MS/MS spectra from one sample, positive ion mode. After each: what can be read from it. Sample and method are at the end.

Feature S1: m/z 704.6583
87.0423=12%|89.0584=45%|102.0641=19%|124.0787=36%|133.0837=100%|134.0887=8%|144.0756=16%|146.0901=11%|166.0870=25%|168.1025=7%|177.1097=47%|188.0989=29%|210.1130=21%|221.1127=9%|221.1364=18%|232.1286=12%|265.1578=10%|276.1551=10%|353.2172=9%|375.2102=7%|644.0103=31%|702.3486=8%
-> Fragments with one fitting formula: 89.0584 C4H9O2+, 87.0423 C4H7O2+. Commonly read as 89.0584 (polyethylene glycol unit), though other structures fit. Elutes at 4.7 min.

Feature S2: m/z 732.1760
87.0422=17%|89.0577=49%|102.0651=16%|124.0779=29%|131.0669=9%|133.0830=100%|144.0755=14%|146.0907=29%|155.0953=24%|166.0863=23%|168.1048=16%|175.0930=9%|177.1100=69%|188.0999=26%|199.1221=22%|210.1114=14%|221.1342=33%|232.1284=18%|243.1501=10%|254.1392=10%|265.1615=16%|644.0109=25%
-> Fragments with one fitting formula: 146.0907 C5H12N3O2+, 87.0422 C4H7O2+. Elutes at 4.7 min.

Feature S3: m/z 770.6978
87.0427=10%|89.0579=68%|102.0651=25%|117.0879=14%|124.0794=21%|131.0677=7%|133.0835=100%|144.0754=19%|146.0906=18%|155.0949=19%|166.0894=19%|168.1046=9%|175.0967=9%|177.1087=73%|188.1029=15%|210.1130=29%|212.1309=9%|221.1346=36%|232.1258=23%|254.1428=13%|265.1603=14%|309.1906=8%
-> Fragments with one fitting formula: 146.0906 C5H12N3O2+, 89.0579 C4H9O2+, 87.0427 C4H7O2+. Commonly read as 89.0579 (polyethylene glycol unit), though other structures fit. Elutes at 4.8 min.

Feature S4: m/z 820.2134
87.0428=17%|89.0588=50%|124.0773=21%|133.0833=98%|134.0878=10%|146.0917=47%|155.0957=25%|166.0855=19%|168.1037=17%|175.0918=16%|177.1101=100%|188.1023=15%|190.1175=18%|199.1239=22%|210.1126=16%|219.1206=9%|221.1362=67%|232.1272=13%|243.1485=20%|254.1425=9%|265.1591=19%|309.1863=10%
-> Fragments with one fitting formula: 124.0773 C7H10NO+, 89.0588 C4H9O2+, 87.0428 C4H7O2+. Commonly read as 89.0588 (polyethylene glycol unit), though other structures fit. Elutes at 4.8 min.

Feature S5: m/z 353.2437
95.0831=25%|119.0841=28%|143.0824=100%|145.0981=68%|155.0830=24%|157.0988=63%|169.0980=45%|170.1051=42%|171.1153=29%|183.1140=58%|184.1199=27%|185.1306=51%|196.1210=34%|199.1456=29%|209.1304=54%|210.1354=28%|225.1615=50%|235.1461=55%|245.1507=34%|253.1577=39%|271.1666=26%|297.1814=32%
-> Precursor loses C4H8 to 297.1814. Ion formula C24H33O2+; adduct and structure open. A better scan would help confirm this. Some main peaks are unassigned, so the spectrum may be mixed. Elutes at 5.1 min.

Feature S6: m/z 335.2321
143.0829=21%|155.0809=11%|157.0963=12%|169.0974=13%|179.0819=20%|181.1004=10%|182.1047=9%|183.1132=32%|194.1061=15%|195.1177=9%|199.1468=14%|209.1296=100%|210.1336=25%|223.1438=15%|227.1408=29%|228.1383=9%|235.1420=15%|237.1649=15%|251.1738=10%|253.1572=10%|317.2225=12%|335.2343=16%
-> Reads as calcium adduct ion (CaC18H35N2O+). Elutes at 5.1 min.

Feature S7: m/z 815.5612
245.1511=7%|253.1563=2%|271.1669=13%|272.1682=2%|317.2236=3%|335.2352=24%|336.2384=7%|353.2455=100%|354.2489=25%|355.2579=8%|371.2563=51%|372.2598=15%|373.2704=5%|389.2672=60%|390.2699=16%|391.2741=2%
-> Tentative composition C48H77O10+. The selected precursor is its M+2 isotope peak. Elutes at 5.1 min.

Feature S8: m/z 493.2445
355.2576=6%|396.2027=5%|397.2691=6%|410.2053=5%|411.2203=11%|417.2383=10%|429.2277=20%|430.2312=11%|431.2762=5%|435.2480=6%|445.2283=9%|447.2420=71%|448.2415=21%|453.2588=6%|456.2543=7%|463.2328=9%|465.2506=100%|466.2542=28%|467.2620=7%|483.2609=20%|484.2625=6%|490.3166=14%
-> Precursor loses CO to 465.2506, CH2O2 to 447.2420, CH2O2 + H2O to 429.2277. Elutes at 5.5 min.

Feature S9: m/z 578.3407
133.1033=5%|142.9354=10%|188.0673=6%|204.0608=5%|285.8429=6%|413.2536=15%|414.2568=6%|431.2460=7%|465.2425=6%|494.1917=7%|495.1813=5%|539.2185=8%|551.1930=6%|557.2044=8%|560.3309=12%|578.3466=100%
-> Precursor loses H2O to 560.3309. [M+Na]+ of C33H49NO6: Phe-CA, CC(CCC(=O)NC(Cc1ccccc1)C(=O)O)C1CCC2C3C(O)CC4CC(O)CCC4(C)C3CC(O)C12C, or an isomer much like it. A better scan would help confirm this. Elutes at 5.8 min.
Candidates for C33H49NO6 [M+Na]+, with the chance of each: Phe-CA, CC(CCC(=O)NC(Cc1ccccc1)C(=O)O)C1CCC2C3C(O)CC4CC(O)CCC4(C)C3CC(O)C12C: 0.24 | none of these: 0.76

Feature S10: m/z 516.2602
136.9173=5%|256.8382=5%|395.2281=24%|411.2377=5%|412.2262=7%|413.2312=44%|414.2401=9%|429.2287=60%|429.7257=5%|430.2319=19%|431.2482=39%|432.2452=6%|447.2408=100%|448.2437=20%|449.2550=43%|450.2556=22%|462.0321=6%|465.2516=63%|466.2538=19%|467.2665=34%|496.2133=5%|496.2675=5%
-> Ranked ion formulas (unconfirmed): C25H42NO8S+ 0.20. Elutes at 6.0 min.

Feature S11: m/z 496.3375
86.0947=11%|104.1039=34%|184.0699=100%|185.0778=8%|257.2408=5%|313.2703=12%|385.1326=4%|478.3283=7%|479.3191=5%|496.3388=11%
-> Ion formula C24H51NO7P+; adduct and structure open. A better scan would help confirm this. Elutes at 6.7 min.

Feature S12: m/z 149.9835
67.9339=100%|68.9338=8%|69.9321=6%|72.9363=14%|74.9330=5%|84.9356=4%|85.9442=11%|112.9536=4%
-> Reads as inorganic or metal-containing ion. Elutes at 13.5 min.

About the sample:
Source: Homo sapiens
MS platform: maXis
Study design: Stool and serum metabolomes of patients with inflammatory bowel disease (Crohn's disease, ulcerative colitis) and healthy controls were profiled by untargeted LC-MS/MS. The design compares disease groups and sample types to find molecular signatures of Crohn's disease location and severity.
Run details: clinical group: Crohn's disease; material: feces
Dataset: IBD 200 Human Fecal and Serum Samples 020520
Accession: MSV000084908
